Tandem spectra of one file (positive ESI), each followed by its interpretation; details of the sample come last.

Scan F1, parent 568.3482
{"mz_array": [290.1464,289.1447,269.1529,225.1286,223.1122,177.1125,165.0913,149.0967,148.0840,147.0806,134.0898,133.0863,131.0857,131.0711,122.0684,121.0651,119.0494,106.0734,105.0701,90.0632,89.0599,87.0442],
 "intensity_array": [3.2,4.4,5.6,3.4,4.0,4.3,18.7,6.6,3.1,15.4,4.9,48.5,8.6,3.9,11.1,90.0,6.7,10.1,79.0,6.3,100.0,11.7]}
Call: Ion C30H50NO9+, likely [M+NH4]+ of C30H46O9; structure open. RT 307 s.
Annotated peaks: 289.1447 = C17H21O4+ | 269.1529 = C18H21O2+ | 223.1122 = C16H15O+ | 177.1125 = C8H17O4+ | 165.0913 = C10H13O2+ | 149.0967 = C10H13O+ | 147.0806 = C10H11O+ | 133.0863 = C6H13O3+ | 131.0857 = C10H11+ | 121.0651 = C8H9O+ | 119.0494 = C8H7O+ | 105.0701 = C8H9+ | 89.0599 = C4H9O2+ | 87.0442 = C4H7O2+
Candidates for C30H46O9 [M+NH4]+, with the chance of each: CC(c1ccccc1)c1ccc(OCCOCCOCCOCCOCCOCCOCCOCCO)cc1 (in silico): 10% | not listed: 90%

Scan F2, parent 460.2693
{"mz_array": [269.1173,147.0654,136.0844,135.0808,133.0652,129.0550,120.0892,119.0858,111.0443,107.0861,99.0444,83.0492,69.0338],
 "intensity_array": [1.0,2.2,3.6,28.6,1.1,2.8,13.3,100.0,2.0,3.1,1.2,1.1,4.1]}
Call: Fragments with one fitting formula: 135.0808 C9H11O+, 119.0858 C9H11+. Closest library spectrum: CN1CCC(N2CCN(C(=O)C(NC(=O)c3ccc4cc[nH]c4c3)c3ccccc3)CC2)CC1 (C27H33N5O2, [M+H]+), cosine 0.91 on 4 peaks; too weak to name it. RT 305 s.

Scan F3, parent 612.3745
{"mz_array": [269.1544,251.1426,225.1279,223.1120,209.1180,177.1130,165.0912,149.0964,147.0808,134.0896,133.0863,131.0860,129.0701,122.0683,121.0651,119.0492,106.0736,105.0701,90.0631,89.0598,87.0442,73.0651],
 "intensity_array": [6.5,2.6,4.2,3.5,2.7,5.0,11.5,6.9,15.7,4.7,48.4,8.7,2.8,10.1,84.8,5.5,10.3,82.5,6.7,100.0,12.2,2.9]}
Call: Ion C32H54NO10+, likely [M+NH4]+ of C32H50O10; structure open. RT 307 s.
Annotated peaks: 269.1544 = C18H21O2+ | 225.1279 = C16H17O+ | 177.1130 = C8H17O4+ | 165.0912 = C10H13O2+ | 149.0964 = C10H13O+ | 147.0808 = C10H11O+ | 133.0863 = C6H13O3+ | 131.0860 = C10H11+ | 121.0651 = C8H9O+ | 119.0492 = C8H7O+ | 105.0701 = C8H9+ | 89.0598 = C4H9O2+ | 87.0442 = C4H7O2+
Candidates for C32H50O10 [M+NH4]+, with the chance of each: CC(c1ccccc1)c1ccc(OCCOCCOCCOCCOCCOCCOCCOCCOCCO)cc1 (in silico): 9% | OCCOCCOCCOCCOCCOCCOCCOCCOCCOc1ccccc1CCc1ccccc1 (in silico): 3% | not listed: 88%

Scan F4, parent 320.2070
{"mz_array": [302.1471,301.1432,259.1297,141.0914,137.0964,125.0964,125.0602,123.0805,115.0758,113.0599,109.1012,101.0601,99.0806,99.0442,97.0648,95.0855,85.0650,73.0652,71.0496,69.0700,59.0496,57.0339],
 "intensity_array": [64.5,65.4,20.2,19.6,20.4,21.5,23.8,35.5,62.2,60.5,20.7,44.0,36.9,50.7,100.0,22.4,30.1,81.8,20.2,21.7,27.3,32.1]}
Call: Ion C15H30NO6+, likely [M+NH4]+ of C15H26O6; structure open. RT 307 s.
Annotated peaks: 141.0914 = C8H13O2+ | 137.0964 = C9H13O+ | 125.0964 = C8H13O+ | 125.0602 = C7H9O2+ | 115.0758 = C6H11O2+ | 113.0599 = C6H9O2+ | 109.1012 = C8H13+ | 101.0601 = C5H9O2+ | 99.0806 = C6H11O+ | 99.0442 = C5H7O2+ | 97.0648 = C6H9O+ | 95.0855 = C7H11+ | 85.0650 = C5H9O+ | 73.0652 = C4H9O+ | 71.0496 = C4H7O+ | 69.0700 = C5H9+ | 59.0496 = C3H7O+ | 57.0339 = C3H5O+

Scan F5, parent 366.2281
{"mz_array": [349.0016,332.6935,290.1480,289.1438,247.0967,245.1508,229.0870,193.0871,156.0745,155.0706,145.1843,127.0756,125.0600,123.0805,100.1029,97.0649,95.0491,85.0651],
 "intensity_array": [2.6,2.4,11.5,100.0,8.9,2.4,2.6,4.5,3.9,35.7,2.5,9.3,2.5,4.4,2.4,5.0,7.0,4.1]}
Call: Ion C20H32NO5+, likely [M+NH4]+ of C20H28O5; structure open. RT 302 s.
Annotated peaks: 289.1438 = C17H21O4+ (C3H11NO lost) | 193.0871 = C11H13O3+ | 155.0706 = C8H11O3+ | 127.0756 = C7H11O2+ | 97.0649 = C6H9O+ | 95.0491 = C6H7O+ | 85.0651 = C5H9O+

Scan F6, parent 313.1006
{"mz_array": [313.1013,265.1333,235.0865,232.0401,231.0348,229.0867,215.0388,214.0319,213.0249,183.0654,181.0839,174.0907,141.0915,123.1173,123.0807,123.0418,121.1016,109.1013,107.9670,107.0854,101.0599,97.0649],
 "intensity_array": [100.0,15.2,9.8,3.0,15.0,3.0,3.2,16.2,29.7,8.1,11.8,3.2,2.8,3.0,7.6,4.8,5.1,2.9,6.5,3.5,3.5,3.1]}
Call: Formula candidates: C17H17N2O2S+ (70% of fragment height). Top candidate: [M+H]+ of C17H16N2O2S. Assuming C17H17N2O2S+: assigned ions: 265.1333 C17H17N2O+, 235.0865 C15H11N2O+, 214.0319 C12H8NOS+, 121.1016 C9H13+, 107.0854 C8H11+, 101.0599 C5H9O2+, 97.0649 C6H9O+. RT 298 s.

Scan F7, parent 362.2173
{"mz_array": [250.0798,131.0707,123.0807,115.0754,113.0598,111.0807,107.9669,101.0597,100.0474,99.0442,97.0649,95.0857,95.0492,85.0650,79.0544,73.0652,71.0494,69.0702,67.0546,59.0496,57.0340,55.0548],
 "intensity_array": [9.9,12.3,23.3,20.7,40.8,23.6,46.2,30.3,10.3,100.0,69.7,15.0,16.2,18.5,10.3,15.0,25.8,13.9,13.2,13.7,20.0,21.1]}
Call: Best ion formula, uncertain: C17H32NO7+. RT 291 s.
Annotated peaks: 131.0707 = C6H11O3+ | 115.0754 = C6H11O2+ | 113.0598 = C6H9O2+ | 111.0807 = C7H11O+ | 101.0597 = C5H9O2+ | 99.0442 = C5H7O2+ | 97.0649 = C6H9O+ | 95.0857 = C7H11+ | 95.0492 = C6H7O+ | 85.0650 = C5H9O+ | 79.0544 = C6H7+ | 73.0652 = C4H9O+ | 71.0494 = C4H7O+ | 69.0702 = C5H9+ | 67.0546 = C5H7+ | 59.0496 = C3H7O+ | 57.0340 = C3H5O+ | 55.0548 = C4H7+

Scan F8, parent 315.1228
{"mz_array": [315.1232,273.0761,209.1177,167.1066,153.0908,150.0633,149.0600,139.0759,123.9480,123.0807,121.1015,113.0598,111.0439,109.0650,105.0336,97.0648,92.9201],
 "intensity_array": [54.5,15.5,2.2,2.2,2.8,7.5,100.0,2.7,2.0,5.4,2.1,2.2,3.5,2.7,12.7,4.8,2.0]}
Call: [M+H]+ of C18H18O5, probably Diethylene glycol dibenzoate, O=C(OCCOCCOC(=O)c1ccccc1)c1ccccc1. RT 290 s.
Annotated peaks: 315.1232 = C18H19O5+ precursor | 273.0761 = C15H13O5+ (C3H6 lost) | 149.0600 = C9H9O2+ (*CCOC(=O)c1ccccc1) | 105.0336 = C7H5O+ benzoyl | 97.0648 = C6H9O+
Candidates for C18H18O5 [M+H]+, with the chance of each: Diethylene glycol dibenzoate, O=C(OCCOCCOC(=O)c1ccccc1)c1ccccc1: 82% | not listed: 18%

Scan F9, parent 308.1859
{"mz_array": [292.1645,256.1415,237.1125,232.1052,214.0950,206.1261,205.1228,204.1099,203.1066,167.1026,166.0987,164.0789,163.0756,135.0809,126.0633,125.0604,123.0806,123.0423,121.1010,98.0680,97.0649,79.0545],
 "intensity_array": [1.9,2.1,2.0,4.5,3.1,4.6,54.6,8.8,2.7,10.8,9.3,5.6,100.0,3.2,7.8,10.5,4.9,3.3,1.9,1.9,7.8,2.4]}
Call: Ion C17H26NO4+, likely [M+NH4]+ of C17H22O4; structure open. RT 288 s.
Annotated peaks: 205.1228 = C13H17O2+ | 163.0756 = C10H11O2+ | 125.0604 = C7H9O2+ | 97.0649 = C6H9O+

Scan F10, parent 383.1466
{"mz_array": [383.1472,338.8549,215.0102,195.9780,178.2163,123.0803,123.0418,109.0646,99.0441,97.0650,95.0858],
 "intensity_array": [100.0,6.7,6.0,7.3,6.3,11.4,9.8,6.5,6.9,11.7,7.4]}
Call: Best ion formula, uncertain: C20H24NaO6+. RT 298 s.
Annotated peaks: 383.1472 = C20H24NaO6+ precursor | 123.0418 = C5H8NaO2+ | 109.0646 = C7H9O+ | 99.0441 = C5H7O2+ | 97.0650 = C6H9O+ | 95.0858 = C7H11+

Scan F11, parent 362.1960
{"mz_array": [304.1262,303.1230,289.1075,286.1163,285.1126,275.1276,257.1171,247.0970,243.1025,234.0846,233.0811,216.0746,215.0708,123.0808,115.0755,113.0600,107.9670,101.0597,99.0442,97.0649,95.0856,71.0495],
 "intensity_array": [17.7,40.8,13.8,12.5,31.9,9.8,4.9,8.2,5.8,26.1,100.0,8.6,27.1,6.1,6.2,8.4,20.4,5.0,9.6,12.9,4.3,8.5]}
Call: Best ion formula, uncertain: C20H28NO5+. RT 295 s.
Annotated peaks: 303.1230 = C17H19O5+ (C3H9N lost) | 289.1075 = C16H17O5+ (C4H11N lost) | 285.1126 = C17H17O4+ (C3H11NO lost) | 275.1276 = C16H19O4+ (C4H9NO lost) | 257.1171 = C16H17O3+ | 247.0970 = C14H15O4+ | 243.1025 = C15H15O3+ | 233.0811 = C13H13O4+ | 215.0708 = C13H11O3+ | 115.0755 = C6H11O2+ | 113.0600 = C6H9O2+ | 101.0597 = C5H9O2+ | 99.0442 = C5H7O2+ | 97.0649 = C6H9O+ | 95.0856 = C7H11+ | 71.0495 = C4H7O+

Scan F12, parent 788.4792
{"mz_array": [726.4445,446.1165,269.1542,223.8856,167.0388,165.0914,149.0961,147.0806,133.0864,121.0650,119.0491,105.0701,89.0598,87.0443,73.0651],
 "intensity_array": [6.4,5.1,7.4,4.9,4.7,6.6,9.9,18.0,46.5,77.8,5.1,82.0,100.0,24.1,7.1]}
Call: Ion C40H70NO14+, likely [M+NH4]+ of C40H66O14; structure open. RT 309 s.
Annotated peaks: 726.4445 = C38H64NO12+ (C2H6O2 lost) | 269.1542 = C18H21O2+ | 165.0914 = C10H13O2+ | 149.0961 = C10H13O+ | 147.0806 = C10H11O+ | 133.0864 = C6H13O3+ | 121.0650 = C8H9O+ | 119.0491 = C8H7O+ | 105.0701 = C8H9+ | 89.0598 = C4H9O2+ | 87.0443 = C4H7O2+ | 73.0651 = C4H9O+

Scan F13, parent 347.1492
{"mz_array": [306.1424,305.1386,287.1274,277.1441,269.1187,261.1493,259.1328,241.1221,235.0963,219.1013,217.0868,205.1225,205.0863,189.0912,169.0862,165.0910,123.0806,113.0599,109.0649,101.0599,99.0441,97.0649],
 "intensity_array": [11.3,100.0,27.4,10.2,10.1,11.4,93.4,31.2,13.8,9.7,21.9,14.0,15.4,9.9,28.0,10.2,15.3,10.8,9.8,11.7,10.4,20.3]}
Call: [M+H]+ of C19H22O6; a weak lead is C=C(C)C1(O)OC2CC3(C)OC(=CC3=O)C(C)=CC3OC(=O)C1(C)C32 or something close to it. RT 297 s.
Annotated peaks: 305.1386 = C17H21O5+ (C2H2O lost) | 287.1274 = C17H19O4+ (C2H4O2 lost) | 277.1441 = C16H21O4+ (C3H2O2 lost) | 269.1187 = C17H17O3+ (C2H6O3 lost) | 261.1493 = C16H21O3+ (C3H2O3 lost) | 259.1328 = C16H19O3+ (C3H4O3 lost) | 241.1221 = C16H17O2+ | 235.0963 = C13H15O4+ | 219.1013 = C13H15O3+ | 217.0868 = C13H13O3+ | 205.1225 = C13H17O2+ | 205.0863 = C12H13O3+ | 189.0912 = C12H13O2+ | 169.0862 = C9H13O3+ | 165.0910 = C10H13O2+ | 113.0599 = C6H9O2+ | 109.0649 = C7H9O+ | 101.0599 = C5H9O2+ | 99.0441 = C5H7O2+ | 97.0649 = C6H9O+

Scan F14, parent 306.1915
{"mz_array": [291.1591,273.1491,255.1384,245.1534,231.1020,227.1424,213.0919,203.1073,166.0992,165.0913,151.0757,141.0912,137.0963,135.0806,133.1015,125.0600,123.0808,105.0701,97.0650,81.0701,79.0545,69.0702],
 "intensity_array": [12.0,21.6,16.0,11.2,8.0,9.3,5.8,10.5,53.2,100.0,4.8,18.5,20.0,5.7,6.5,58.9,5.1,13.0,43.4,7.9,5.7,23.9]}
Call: Ion C14H28NO6+, likely [M+NH4]+ of C14H24O6; structure open. This scan alone may not settle the call. RT 298 s.
Annotated peaks: 203.1073 = C13H15O2+ | 166.0992 = C10H14O2+• | 165.0913 = C10H13O2+ | 151.0757 = C9H11O2+ | 141.0912 = C8H13O2+ | 137.0963 = C9H13O+ | 135.0806 = C9H11O+ | 133.1015 = C10H13+ | 125.0600 = C7H9O2+ | 105.0701 = C8H9+ | 97.0650 = C6H9O+ | 81.0701 = C6H9+ | 79.0545 = C6H7+ | 69.0702 = C5H9+

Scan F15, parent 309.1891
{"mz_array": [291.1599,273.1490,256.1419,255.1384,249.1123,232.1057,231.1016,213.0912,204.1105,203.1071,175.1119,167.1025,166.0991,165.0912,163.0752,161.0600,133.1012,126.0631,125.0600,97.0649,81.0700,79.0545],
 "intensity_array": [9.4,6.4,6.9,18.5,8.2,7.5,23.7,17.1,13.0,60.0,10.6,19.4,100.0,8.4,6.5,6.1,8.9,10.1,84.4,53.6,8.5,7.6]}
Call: Best ion formula, uncertain: C17H26NO4+. The selected precursor is its M+1 isotope peak. RT 289 s.

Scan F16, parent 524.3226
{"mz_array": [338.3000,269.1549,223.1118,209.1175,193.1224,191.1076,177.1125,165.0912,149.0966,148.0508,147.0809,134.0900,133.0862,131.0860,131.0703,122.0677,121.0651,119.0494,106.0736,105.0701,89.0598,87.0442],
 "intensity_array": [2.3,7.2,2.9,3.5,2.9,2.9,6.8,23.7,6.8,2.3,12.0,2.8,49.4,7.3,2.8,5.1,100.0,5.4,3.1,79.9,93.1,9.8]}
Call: Best ion formula, uncertain: C28H46NO8+. RT 307 s.
Annotated peaks: 269.1549 = C18H21O2+ | 165.0912 = C10H13O2+ | 149.0966 = C10H13O+ | 147.0809 = C10H11O+ | 131.0860 = C10H11+ | 121.0651 = C8H9O+ | 119.0494 = C8H7O+ | 105.0701 = C8H9+ | 87.0442 = C4H7O2+

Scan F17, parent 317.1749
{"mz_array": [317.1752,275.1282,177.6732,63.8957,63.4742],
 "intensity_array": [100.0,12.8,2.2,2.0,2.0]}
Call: Ion C19H25O4+, likely [M+H]+ of C19H24O4; structure open. This scan alone may not settle the call. RT 310 s.
Annotated peaks: 317.1752 = C19H25O4+ precursor | 275.1282 = C16H19O4+ (C3H6 lost)

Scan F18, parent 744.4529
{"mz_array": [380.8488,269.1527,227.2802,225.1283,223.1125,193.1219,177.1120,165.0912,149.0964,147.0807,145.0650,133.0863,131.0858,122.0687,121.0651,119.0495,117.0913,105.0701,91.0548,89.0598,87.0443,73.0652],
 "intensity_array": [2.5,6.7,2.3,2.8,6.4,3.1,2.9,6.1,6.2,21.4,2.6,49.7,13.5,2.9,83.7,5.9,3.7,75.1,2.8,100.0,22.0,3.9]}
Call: Ion C38H66NO13+, likely [M+NH4]+ of C38H62O13; structure open. RT 308 s.
Annotated peaks: 223.1125 = C16H15O+ | 165.0912 = C10H13O2+ | 149.0964 = C10H13O+ | 147.0807 = C10H11O+ | 133.0863 = C6H13O3+ | 131.0858 = C10H11+ | 121.0651 = C8H9O+ | 119.0495 = C8H7O+ | 105.0701 = C8H9+ | 89.0598 = C4H9O2+ | 87.0443 = C4H7O2+

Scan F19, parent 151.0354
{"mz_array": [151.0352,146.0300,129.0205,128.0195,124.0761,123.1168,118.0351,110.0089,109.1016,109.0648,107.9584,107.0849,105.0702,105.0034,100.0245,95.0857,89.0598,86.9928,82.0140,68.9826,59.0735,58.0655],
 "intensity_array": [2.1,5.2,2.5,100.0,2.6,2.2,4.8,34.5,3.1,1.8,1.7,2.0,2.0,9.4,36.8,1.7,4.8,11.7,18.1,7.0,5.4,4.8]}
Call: Likely magnesium adduct ion: MgC5H7N2O2+. RT 287 s.

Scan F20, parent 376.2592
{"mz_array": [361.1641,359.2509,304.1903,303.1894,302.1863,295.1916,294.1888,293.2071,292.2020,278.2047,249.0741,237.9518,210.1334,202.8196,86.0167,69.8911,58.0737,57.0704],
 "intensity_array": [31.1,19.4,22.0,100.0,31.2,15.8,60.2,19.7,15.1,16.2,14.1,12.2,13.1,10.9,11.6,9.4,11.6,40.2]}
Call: Composition C21H34N3O3+; not identified further. This scan alone may not settle the call. Some main peaks are unassigned, so the spectrum may be mixed. RT 294 s.

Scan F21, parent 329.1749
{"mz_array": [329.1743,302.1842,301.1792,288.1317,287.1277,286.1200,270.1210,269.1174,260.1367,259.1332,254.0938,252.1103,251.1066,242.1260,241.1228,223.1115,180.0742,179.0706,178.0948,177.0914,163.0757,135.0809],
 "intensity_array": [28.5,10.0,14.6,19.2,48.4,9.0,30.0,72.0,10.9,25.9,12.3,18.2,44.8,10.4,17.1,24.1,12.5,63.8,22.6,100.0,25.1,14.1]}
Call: Ion C20H25O4+, likely [M+H]+ of C20H24O4; structure open. RT 297 s.
Annotated peaks: 329.1743 = C20H25O4+ precursor | 301.1792 = C19H25O3+ (CO lost) | 287.1277 = C17H19O4+ (C3H6 lost) | 269.1174 = C17H17O3+ (C3H8O lost) | 259.1332 = C16H19O3+ (C4H6O lost) | 254.0938 = C16H14O3+• | 251.1066 = C17H15O2+ (C3H10O2 lost) | 241.1228 = C16H17O2+ (C4H8O2 lost) | 223.1115 = C16H15O+ | 179.0706 = C10H11O3+ | 177.0914 = C11H13O2+ | 163.0757 = C10H11O2+ | 135.0809 = C9H11O+

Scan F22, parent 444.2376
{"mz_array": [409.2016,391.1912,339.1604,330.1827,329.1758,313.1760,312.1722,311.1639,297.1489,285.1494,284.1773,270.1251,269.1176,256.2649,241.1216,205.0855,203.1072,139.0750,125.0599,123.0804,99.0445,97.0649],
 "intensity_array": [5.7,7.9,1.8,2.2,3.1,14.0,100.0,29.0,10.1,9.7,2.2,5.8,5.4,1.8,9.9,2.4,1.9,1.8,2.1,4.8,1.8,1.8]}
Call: Ion C25H34NO6+, likely [M+NH4]+ of C25H30O6; structure open. RT 290 s.
Annotated peaks: 409.2016 = C25H29O5+ (H2O + NH3 lost) | 391.1912 = C25H27O4+ (2 H2O + NH3 lost) | 312.1722 = C20H24O3+• | 311.1639 = C20H23O3+ | 297.1489 = C19H21O3+ | 285.1494 = C18H21O3+ | 269.1176 = C17H17O3+

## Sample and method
Organism: Homo sapiens
Acquired on: Q Exactive
Treatment: peroxymonosulfate bleaching
Method: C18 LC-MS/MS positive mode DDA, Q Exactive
Material: tooth crown (enamel and dentin)
Dataset: phase 3 300 human teeth samples
Keywords: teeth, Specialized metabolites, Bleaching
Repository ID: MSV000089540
